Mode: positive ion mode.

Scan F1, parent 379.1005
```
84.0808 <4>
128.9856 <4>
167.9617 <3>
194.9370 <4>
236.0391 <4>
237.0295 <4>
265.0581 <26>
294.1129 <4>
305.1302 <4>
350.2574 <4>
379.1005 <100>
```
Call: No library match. Tentative formulas, best first: C18H18F2N2O3P+ 0.10. By mass alone: 84.0808 C5H10N+. Retention time: 217 s.

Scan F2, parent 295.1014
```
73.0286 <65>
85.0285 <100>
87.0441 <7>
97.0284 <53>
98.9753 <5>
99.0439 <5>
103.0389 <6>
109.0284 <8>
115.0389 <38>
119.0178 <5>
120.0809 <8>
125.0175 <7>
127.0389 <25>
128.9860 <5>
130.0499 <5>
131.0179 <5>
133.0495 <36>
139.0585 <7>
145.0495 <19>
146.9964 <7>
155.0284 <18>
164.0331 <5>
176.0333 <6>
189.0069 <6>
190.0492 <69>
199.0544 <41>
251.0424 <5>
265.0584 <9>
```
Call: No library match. Formula: undetermined. Neutral losses: C6H10O5 to 133.0495, C6H12O6 to 115.0389. By mass alone: 130.0499 C5H8NO3+, 127.0389 C6H7O3+, 115.0389 C5H7O3+, 109.0284 C6H5O2+, 103.0389 C4H7O3+, 99.0439 C5H7O2+, 97.0284 C5H5O2+, 87.0441 C4H7O2+, 85.0285 C4H5O2+, 73.0286 C3H5O2+. Retention time: 218 s.

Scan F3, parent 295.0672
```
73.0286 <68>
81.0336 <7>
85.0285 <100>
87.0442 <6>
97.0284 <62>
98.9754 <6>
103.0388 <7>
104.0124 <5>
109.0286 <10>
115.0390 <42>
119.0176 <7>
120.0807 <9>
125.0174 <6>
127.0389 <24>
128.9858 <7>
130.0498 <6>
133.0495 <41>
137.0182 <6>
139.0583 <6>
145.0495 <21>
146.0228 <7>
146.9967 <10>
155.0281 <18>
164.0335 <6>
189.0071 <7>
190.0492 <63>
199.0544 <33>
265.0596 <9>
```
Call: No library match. Tentative formulas, best first: C11H11N4O6+ 0.46. By mass alone: 130.0498 C5H8NO3+, 127.0389 C6H7O3+, 120.0807 C8H10N+, 115.0390 C5H7O3+, 109.0286 C6H5O2+, 103.0388 C4H7O3+, 97.0284 C5H5O2+, 87.0442 C4H7O2+, 85.0285 C4H5O2+, 81.0336 C5H5O+, 73.0286 C3H5O2+. Retention time: 218 s.

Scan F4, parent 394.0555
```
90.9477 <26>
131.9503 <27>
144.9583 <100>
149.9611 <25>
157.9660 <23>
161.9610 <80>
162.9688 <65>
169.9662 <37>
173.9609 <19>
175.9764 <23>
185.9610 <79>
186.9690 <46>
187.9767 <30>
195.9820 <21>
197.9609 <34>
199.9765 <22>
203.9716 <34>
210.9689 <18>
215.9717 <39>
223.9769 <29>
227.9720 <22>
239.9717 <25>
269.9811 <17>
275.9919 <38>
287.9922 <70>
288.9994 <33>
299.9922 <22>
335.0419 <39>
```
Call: Likely inorganic or metal-containing ion. Retention time: 222 s.

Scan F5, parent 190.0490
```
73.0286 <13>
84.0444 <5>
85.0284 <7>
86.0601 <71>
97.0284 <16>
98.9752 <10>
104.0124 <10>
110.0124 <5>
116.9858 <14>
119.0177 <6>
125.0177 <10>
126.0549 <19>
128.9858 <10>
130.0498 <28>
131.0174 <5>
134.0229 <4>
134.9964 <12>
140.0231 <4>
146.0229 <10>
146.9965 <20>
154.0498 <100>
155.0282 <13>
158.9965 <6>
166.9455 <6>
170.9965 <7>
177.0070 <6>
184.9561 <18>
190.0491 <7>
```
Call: Tentative composition C10H8NO3+. A better scan would help confirm this. Retention time: 228 s.

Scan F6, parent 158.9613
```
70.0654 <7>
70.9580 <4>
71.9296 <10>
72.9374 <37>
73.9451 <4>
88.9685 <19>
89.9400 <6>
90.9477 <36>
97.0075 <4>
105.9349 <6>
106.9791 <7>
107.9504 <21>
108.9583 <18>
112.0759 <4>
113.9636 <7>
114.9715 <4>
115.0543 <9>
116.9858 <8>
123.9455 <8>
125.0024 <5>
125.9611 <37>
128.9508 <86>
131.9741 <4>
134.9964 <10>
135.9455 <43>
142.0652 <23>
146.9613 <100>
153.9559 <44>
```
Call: Likely inorganic or metal-containing ion. Retention time: 229 s.

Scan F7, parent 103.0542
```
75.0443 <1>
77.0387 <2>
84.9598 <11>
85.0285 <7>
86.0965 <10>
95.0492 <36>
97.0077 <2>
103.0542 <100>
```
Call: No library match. Formula: undetermined. By mass alone: 77.0387 C6H5+. Retention time: 229 s.

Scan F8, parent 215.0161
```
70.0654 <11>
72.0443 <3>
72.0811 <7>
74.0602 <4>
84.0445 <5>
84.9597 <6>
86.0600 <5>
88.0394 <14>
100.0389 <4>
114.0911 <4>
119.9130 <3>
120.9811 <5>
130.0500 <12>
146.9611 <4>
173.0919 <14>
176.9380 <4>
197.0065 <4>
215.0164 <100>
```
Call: Likely inorganic or metal-containing ion. A better scan would help confirm this. Retention time: 230 s.

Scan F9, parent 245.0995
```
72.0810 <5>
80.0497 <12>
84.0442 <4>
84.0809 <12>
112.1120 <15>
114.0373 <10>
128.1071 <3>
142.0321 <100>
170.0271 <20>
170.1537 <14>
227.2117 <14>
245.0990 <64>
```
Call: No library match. Formula: undetermined. By mass alone: 84.0809 C5H10N+, 80.0497 C5H6N+. Retention time: 230 s.

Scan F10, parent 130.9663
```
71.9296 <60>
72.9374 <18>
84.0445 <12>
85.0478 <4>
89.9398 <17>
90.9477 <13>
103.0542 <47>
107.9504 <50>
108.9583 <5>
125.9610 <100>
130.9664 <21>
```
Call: Likely inorganic or metal-containing ion. Retention time: 231 s.

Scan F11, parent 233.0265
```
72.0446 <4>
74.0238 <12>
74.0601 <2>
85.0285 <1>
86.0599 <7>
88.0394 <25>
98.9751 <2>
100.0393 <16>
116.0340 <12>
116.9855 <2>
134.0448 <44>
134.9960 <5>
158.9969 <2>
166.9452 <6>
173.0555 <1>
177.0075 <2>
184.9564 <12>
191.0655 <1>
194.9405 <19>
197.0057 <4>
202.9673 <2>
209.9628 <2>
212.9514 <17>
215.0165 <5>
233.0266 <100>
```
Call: Composition C6H10NaO8+; not identified further. A better scan would help confirm this. Some main peaks are unassigned, so the spectrum may be mixed. Retention time: 231 s.

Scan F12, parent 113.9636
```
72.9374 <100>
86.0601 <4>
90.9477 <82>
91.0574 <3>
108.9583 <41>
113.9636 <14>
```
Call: Likely iron adduct ion: FeC2H4NO+. Retention time: 231 s.

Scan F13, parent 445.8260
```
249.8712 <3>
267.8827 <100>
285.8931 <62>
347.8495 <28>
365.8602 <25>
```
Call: Likely inorganic or metal-containing ion. Retention time: 235 s.

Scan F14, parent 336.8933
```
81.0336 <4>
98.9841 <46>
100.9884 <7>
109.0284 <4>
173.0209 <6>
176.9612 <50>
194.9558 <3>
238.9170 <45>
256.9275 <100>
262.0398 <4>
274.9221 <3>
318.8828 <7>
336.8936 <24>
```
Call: Likely inorganic or metal-containing ion. Retention time: 237 s.

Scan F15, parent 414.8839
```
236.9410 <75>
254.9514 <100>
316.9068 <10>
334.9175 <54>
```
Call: Likely inorganic or metal-containing ion. Retention time: 238 s.

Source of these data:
Organism or sample type: Solanum lycopersicum
Mass spectrometer: Q Exactive
Extract: methanol-water (1:1)
Material: Seedling
Method: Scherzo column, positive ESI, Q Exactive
Time: 1 days post planting
Study: Tomato Endophyte Positive Mode
Repository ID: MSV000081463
